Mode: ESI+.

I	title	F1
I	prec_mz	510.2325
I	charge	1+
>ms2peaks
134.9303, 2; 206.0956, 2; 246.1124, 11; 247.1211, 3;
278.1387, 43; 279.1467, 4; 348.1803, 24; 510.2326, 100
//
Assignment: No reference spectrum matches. Formula candidates: C25H36NO10+ (94% of fragment height). If C25H36NO10+: assigned ions: 348.1803 C19H26NO5+, 278.1387 C15H20NO4+, 246.1124 C14H16NO3+, 206.0956 C15H12N+. Mass differences fit C6H10O5 to 348.1803. Retention 122 s.

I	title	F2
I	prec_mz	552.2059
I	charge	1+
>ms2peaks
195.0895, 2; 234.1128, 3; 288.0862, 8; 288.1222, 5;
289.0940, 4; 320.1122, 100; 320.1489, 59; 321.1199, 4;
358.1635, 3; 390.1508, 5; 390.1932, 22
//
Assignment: Best ion formula, uncertain: C26H34NO12+. Retention 123 s.
Annotated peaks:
- 288.0862: C15H14NO5+
- 288.1222: C16H18NO4+
- 320.1122: C16H18NO6+
- 320.1489: C17H22NO5+
- 390.1932: C21H28NO6+

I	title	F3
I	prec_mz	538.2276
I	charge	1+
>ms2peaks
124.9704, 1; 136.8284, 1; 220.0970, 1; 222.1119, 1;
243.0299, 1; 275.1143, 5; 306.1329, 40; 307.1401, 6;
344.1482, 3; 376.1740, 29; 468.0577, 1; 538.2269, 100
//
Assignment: Ion C26H36NO11+, likely [M+H]+ of C26H35NO11; structure open. Retention 123 s.
Annotated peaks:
- 275.1143: C15H17NO4+•
- 306.1329: C16H20NO5+
- 307.1401: C13H23O8+
- 344.1482: C19H22NO5+
- 376.1740: C20H26NO6+
- 538.2269: C26H36NO11+ (precursor)
Structure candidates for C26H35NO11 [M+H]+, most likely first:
- 0.34 C=CC1C(OC2OC(CO)C(O)C(O)C2O)OC=C(C(=O)OC)C1C=CC1=CC=CN(CCCC(=O)O)C1
- 0.05 6-O-Methyldeacetylisoipecoside, C=CC1C(OC2OC(CO)C(O)C(O)C2O)OC=C(C(=O)OC)C1CC1NCCc2cc(OC)c(O)cc21
- 0.03 C=CC1C(OC2OC(CO)C(O)C(O)C2O)OC=C(C(=O)OC)C1CC1NCCc2cc(O)c(OC)cc21
- 0.58 something else

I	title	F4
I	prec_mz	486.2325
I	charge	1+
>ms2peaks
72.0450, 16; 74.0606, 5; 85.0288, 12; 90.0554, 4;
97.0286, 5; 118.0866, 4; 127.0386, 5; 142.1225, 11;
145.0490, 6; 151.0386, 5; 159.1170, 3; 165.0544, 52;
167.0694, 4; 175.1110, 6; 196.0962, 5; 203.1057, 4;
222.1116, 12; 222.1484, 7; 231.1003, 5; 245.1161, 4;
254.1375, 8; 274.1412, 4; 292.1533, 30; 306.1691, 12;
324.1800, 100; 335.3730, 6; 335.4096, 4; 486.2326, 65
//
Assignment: Ion C23H36NO10+, likely [M+H]+ of C23H35NO10; structure open. Retention 123 s.
Annotated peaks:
- 72.0450: C3H6NO+
- 74.0606: C3H8NO+
- 85.0288: C4H5O2+
- 97.0286: C5H5O2+
- 118.0866: C5H12NO2+
- 127.0386: C6H7O3+
- 142.1225: C8H16NO+
- 145.0490: C6H9O4+
- 151.0386: C8H7O3+
- 165.0544: C9H9O3+
- 167.0694: C9H11O3+
- 175.1110: C12H15O+
- 196.0962: C10H14NO3+
- 222.1116: C12H16NO3+
- 222.1484: C13H20NO2+
- 292.1533: C16H22NO4+
- 306.1691: C17H24NO4+
- 324.1800: C17H26NO5+
- 486.2326: C23H36NO10+ (precursor)

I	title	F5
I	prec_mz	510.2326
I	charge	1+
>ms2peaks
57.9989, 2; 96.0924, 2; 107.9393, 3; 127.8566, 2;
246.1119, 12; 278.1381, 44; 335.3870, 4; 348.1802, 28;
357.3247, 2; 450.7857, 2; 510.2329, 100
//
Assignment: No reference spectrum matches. Formula candidates: C25H36NO10+ (59% of fragment height). Mass differences fit C6H10O5 to 348.1802. Retention 124 s.

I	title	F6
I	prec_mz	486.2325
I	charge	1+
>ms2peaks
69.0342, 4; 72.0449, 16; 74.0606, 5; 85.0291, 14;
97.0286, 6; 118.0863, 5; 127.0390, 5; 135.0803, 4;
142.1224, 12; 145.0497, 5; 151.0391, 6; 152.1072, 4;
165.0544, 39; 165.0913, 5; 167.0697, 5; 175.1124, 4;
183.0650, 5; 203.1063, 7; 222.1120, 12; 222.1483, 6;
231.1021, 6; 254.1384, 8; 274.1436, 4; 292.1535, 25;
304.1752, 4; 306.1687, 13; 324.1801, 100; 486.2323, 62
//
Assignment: Ion C23H36NO10+, likely [M+H]+ of C23H35NO10; structure open. Retention 124 s.
Annotated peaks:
- 72.0449: C3H6NO+
- 74.0606: C3H8NO+
- 85.0291: C4H5O2+
- 97.0286: C5H5O2+
- 118.0863: C5H12NO2+
- 127.0390: C6H7O3+
- 135.0803: C9H11O+
- 142.1224: C8H16NO+
- 145.0497: C6H9O4+
- 151.0391: C8H7O3+
- 165.0544: C9H9O3+
- 165.0913: C10H13O2+
- 167.0697: C9H11O3+
- 183.0650: C9H11O4+
- 203.1063: C13H15O2+
- 222.1120: C12H16NO3+
- 222.1483: C13H20NO2+
- 231.1021: C14H15O3+
- 254.1384: C13H20NO4+
- 292.1535: C16H22NO4+
- 304.1752: C14H26NO6+
- 306.1687: C17H24NO4+
- 324.1801: C17H26NO5+
- 486.2323: C23H36NO10+ (precursor)

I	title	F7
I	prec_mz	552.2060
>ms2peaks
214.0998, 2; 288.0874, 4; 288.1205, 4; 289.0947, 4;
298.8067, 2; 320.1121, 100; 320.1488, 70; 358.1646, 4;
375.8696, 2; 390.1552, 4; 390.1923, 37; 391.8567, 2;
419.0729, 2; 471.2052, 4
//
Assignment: Best ion formula, uncertain: C26H34NO12+. Retention 124 s.
Annotated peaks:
- 320.1121: C16H18NO6+
- 320.1488: C17H22NO5+
- 390.1552: C20H24NO7+
- 390.1923: C21H28NO6+

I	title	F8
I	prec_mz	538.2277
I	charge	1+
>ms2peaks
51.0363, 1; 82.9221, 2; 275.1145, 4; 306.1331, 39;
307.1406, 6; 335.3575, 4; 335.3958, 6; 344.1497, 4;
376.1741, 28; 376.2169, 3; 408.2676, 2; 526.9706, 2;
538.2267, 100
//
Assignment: Ion C26H36NO11+, likely [M+H]+ of C26H35NO11; structure open. Retention 124 s.
Annotated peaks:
- 275.1145: C15H17NO4+•
- 306.1331: C16H20NO5+
- 307.1406: C13H23O8+
- 344.1497: C19H22NO5+
- 376.1741: C20H26NO6+
- 538.2267: C26H36NO11+ (precursor)
Structure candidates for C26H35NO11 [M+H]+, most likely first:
- 0.33 C=CC1C(OC2OC(CO)C(O)C(O)C2O)OC=C(C(=O)OC)C1C=CC1=CC=CN(CCCC(=O)O)C1
- 0.05 6-O-Methyldeacetylisoipecoside, C=CC1C(OC2OC(CO)C(O)C(O)C2O)OC=C(C(=O)OC)C1CC1NCCc2cc(OC)c(O)cc21
- 0.03 C=CC1C(OC2OC(CO)C(O)C(O)C2O)OC=C(C(=O)OC)C1CC1NCCc2cc(O)c(OC)cc21
- 0.59 something else

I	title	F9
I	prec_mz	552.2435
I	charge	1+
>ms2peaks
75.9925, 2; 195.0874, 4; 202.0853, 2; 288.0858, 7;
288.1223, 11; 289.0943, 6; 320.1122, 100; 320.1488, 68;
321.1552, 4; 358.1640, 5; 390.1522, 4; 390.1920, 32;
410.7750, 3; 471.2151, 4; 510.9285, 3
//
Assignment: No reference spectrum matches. Formula candidates: C27H38NO11+ (81% of fragment height). If C27H38NO11+: fragments: 390.1920 C21H28NO6+, 358.1640 C20H24NO5+, 320.1488 C17H22NO5+, 320.1122 C16H18NO6+, 288.1223 C16H18NO4+, 288.0858 C15H14NO5+, 195.0874 C7H15O6+. Mass differences fit C6H10O5 to 390.1920. Retention 124 s.

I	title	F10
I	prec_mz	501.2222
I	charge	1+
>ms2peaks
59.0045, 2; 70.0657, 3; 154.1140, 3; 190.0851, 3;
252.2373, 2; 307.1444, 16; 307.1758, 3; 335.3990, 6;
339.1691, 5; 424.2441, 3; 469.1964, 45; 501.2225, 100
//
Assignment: The ion is C26H33N2O8+. A better scan would help confirm this. Retention 125 s.
Annotated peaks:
- 70.0657: C4H8N+
- 307.1444: C19H19N2O2+
- 307.1758: C14H27O7+
- 339.1691: C20H23N2O3+
- 469.1964: C25H29N2O7+ (CH4O lost)
- 501.2225: C26H33N2O8+ (precursor)

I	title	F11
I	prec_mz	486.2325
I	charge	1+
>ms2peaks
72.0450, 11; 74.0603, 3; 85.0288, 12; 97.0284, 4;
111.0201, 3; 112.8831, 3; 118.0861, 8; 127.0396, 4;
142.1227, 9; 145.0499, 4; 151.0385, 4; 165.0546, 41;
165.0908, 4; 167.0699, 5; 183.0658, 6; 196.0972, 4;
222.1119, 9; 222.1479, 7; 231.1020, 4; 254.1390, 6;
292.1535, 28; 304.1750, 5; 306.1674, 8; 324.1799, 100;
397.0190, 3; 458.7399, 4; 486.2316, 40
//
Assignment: Ion C23H36NO10+, likely [M+H]+ of C23H35NO10; structure open. Retention 125 s.
Annotated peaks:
- 72.0450: C3H6NO+
- 85.0288: C4H5O2+
- 118.0861: C5H12NO2+
- 127.0396: C6H7O3+
- 142.1227: C8H16NO+
- 165.0546: C9H9O3+
- 165.0908: C10H13O2+
- 167.0699: C9H11O3+
- 183.0658: C9H11O4+
- 196.0972: C10H14NO3+
- 222.1119: C12H16NO3+
- 222.1479: C13H20NO2+
- 254.1390: C13H20NO4+
- 292.1535: C16H22NO4+
- 304.1750: C14H26NO6+
- 324.1799: C17H26NO5+
- 486.2316: C23H36NO10+ (precursor)

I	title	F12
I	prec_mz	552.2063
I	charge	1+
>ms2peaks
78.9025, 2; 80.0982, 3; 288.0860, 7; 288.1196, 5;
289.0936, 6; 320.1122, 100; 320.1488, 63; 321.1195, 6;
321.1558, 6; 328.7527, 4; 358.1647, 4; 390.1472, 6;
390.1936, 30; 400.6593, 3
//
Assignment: Best ion formula, uncertain: C26H34NO12+. Retention 125 s.
Annotated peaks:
- 288.0860: C15H14NO5+
- 320.1122: C16H18NO6+
- 320.1488: C17H22NO5+
- 321.1195: C13H21O9+
- 321.1558: C14H25O8+
- 358.1647: C20H24NO5+

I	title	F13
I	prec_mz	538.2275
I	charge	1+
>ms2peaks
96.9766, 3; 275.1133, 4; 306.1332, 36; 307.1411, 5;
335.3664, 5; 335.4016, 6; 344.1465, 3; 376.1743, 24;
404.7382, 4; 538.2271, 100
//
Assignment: Ion C26H36NO11+, likely [M+H]+ of C26H35NO11; structure open. Retention 125 s.
Annotated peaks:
- 275.1133: C12H19O7+
- 306.1332: C16H20NO5+
- 307.1411: C16H21NO5+•
- 376.1743: C20H26NO6+
- 538.2271: C26H36NO11+ (precursor)
Structure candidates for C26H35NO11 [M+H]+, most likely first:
- 0.33 C=CC1C(OC2OC(CO)C(O)C(O)C2O)OC=C(C(=O)OC)C1C=CC1=CC=CN(CCCC(=O)O)C1
- 0.05 6-O-Methyldeacetylisoipecoside, C=CC1C(OC2OC(CO)C(O)C(O)C2O)OC=C(C(=O)OC)C1CC1NCCc2cc(OC)c(O)cc21
- 0.03 C=CC1C(OC2OC(CO)C(O)C(O)C2O)OC=C(C(=O)OC)C1CC1NCCc2cc(O)c(OC)cc21
- 0.59 something else

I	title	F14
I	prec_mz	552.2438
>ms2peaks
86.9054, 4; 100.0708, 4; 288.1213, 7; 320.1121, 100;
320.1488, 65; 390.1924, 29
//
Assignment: Best ion formula, uncertain: C27H38NO11+. Another ion of the same compound would help confirm this. Retention 126 s.
Annotated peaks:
- 320.1121: C16H18NO6+
- 320.1488: C17H22NO5+
- 390.1924: C21H28NO6+

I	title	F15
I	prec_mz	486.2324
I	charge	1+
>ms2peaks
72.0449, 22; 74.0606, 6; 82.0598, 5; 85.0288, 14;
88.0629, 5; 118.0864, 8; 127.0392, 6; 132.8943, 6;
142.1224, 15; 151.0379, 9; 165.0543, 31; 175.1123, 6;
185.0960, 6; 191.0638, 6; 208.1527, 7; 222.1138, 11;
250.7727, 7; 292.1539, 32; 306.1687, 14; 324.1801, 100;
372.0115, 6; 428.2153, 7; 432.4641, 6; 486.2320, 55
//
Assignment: Ion C23H36NO10+, likely [M+H]+ of C23H35NO10; structure open. Retention 126 s.
Annotated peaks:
- 72.0449: C3H6NO+
- 74.0606: C3H8NO+
- 85.0288: C4H5O2+
- 118.0864: C5H12NO2+
- 127.0392: C6H7O3+
- 142.1224: C8H16NO+
- 165.0543: C9H9O3+
- 175.1123: C12H15O+
- 185.0960: C13H13O+
- 222.1138: C12H16NO3+
- 292.1539: C16H22NO4+
- 306.1687: C17H24NO4+
- 324.1801: C17H26NO5+
- 486.2320: C23H36NO10+ (precursor)

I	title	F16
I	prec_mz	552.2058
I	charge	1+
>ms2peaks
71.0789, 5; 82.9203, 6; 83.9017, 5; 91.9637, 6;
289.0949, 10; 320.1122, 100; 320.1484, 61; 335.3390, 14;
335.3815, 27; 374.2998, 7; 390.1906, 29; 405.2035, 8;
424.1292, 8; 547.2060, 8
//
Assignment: Best ion formula, uncertain: C24H35NNaO12+. Another ion of the same compound would help confirm this. Retention 126 s.
Annotated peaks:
- 289.0949: C15H15NO5+•

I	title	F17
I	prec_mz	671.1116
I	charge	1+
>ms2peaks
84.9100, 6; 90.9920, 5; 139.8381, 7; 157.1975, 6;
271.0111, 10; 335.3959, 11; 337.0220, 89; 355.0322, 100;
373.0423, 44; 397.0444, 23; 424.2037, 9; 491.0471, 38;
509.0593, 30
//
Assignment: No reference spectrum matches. Formula: undetermined. Mass differences fit C6H10O5 to 509.0593, C6H12O6 to 491.0471. Retention 177 s.

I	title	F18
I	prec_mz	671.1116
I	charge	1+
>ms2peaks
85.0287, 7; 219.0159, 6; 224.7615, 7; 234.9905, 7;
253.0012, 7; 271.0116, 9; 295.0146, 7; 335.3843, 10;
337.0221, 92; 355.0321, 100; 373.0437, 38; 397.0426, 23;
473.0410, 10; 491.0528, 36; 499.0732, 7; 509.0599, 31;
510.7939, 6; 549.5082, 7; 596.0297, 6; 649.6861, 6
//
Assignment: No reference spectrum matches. Formula: undetermined. Mass differences fit C6H10O5 to 509.0599. Fragments with one fitting formula: 85.0287 C4H5O2+. Retention 178 s.

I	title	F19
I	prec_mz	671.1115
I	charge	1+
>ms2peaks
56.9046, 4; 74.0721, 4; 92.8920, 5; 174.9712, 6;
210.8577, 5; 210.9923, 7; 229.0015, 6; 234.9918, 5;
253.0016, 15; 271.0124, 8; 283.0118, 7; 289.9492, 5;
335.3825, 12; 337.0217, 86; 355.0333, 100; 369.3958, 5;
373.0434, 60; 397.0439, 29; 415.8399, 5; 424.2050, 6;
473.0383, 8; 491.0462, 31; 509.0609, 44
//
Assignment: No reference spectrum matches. Formula: undetermined. Mass differences fit C6H10O5 to 509.0609, C6H12O6 to 491.0462. Retention 178 s.

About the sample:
Organism or sample type: Catharanthus roseus
MS platform: Orbitrap Fusion
Sample: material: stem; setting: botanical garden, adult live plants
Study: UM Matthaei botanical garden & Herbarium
Tags: Plant peptides
Accession: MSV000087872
